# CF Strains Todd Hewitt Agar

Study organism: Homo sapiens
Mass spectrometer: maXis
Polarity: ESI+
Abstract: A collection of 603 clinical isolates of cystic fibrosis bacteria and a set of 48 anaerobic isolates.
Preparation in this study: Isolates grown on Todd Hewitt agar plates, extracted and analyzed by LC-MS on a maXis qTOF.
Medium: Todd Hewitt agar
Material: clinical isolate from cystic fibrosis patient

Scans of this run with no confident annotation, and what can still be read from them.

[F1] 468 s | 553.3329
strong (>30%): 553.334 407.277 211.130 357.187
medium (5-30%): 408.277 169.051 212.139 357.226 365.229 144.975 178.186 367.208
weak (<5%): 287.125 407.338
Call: Ion C28H50NaO9+, likely [M+Na]+ of C28H50O9; structure open. Likely class: Fatty Acyls. This scan alone may not settle the call. (p = 0.91).
Possible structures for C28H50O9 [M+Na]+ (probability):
  CCCCCCC=CCC(CC(=O)OC(CCCCCCC)CC(=O)O)OC1OC(C)C(O)C(O)C1O, p=0.11
  CCCCCCCC=CC(CC(=O)O)OC(=O)CC(CCCCCCC)OC1OC(C)C(O)C(O)C1O (in silico), p=0.10
  none of these, p=0.79
Peak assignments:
  m/z 553.334 precursor
  m/z 407.338 C22H47O6+
  m/z 407.277 C22H40NaO5+
  m/z 211.130 C10H20NaO3+
  m/z 144.975 C4HO6+

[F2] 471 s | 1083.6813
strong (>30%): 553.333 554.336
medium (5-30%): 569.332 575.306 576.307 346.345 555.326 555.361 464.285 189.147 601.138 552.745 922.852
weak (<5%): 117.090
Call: Ion formula C56H100NaO18+; adduct and structure open. Another ion of the same compound would help confirm this. Some main peaks are unassigned, so the spectrum may be mixed.

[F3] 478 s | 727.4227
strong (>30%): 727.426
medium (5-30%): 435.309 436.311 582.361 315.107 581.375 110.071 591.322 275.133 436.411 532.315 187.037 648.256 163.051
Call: Tentative composition C36H64NaO13+. This scan alone may not settle the call.

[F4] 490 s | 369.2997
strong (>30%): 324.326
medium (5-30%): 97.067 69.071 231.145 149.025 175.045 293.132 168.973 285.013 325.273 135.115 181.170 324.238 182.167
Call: Tentative composition C22H41O4+. Some main peaks are unassigned, so the spectrum may be mixed.

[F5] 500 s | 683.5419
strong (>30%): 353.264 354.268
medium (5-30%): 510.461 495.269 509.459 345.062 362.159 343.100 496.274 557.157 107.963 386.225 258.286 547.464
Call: Ion formula C38H76NaO8+; adduct and structure open. This scan alone may not settle the call. (p = 0.96).
Peak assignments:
  m/z 547.464 C33H64NaO4+
  m/z 509.459 C32H61O4+

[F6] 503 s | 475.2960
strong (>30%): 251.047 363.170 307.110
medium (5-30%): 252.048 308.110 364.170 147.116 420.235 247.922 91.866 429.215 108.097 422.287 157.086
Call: Tentative composition C28H44O4P+. This scan alone may not settle the call.

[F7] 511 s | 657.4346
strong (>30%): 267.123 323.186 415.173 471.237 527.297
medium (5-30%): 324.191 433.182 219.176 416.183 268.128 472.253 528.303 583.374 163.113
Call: [M+H]+ of C39H60O8; best candidate, uncertain: CC(C)(C)c1cc(CCC(=O)OCC(CO)(CO)COC(=O)CCc2cc(C(C)(C)C)c(O)c(C(C)(C)C)c2)cc(C(C)(C)C)c1O. Likely class: Benzene and substituted derivatives. (p = 0.60).
Possible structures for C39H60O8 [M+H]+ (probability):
  CC(C)(C)c1cc(CCC(=O)OCC(CO)(CO)COC(=O)CCc2cc(C(C)(C)C)c(O)c(C(C)(C)C)c2)cc(C(C)(C)C)c1O, p=0.60
  CC(C)(C)c1cc(CCC(=O)OCC(C)(COC(=O)CCc2cc(C(C)(C)C)c(O)c(C(C)(C)C)c2)C(O)O)cc(C(C)(C)C)c1O, p=0.07
  none of these, p=0.33
Peak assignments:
  m/z 527.297 C31H43O7+
  m/z 471.237 C27H35O7+
  m/z 433.182 C23H29O8+
  m/z 415.173 C23H27O7+
  m/z 323.186 C18H27O5+
  m/z 267.123 C14H19O5+

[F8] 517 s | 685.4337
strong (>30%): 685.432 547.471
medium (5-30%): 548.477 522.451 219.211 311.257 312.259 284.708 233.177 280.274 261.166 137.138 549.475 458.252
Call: Ion formula C42H63NaO4P+; adduct and structure open. Another ion of the same compound would help confirm this. Some main peaks are unassigned, so the spectrum may be mixed.

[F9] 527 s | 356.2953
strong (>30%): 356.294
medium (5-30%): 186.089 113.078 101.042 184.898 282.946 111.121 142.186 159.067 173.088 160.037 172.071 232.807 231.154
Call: Tentative composition C24H38NO+. This scan alone may not settle the call. Some main peaks are unassigned, so the spectrum may be mixed.

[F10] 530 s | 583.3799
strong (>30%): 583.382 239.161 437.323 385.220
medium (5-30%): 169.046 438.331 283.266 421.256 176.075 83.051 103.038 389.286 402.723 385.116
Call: Precursor loses C6H10O4 to 437.323. Fragments with one fitting formula: 103.038 C4H7O3+.

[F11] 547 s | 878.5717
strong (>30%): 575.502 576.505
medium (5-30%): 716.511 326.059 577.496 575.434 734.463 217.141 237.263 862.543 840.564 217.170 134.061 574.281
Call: Tentative composition C45H85NO13P+. (p = 0.60).
Peak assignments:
  m/z 862.543 C44H81NO13P+ (loss of CH4)
  m/z 840.564 C42H83NO13P+ (loss of C3H2)
  m/z 575.502 C37H67O4+

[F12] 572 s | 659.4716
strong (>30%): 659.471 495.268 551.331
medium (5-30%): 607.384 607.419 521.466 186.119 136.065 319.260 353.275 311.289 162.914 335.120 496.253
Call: Tentative composition C34H68NaO10+. Another ion of the same compound would help confirm this. Some main peaks are unassigned, so the spectrum may be mixed.

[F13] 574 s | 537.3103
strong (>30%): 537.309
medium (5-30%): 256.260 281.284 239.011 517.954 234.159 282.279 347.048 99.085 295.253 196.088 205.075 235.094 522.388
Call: Tentative composition C31H47NaO4P+. Another ion of the same compound would help confirm this.

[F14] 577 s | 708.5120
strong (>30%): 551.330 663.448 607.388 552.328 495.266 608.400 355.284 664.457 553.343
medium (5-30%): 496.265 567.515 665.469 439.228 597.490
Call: No confident match or formula.

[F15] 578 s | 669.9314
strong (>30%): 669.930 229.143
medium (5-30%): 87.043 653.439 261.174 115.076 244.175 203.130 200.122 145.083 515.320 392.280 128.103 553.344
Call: Fragments with one fitting formula: 115.076 C6H11O2+, 87.043 C4H7O2+.
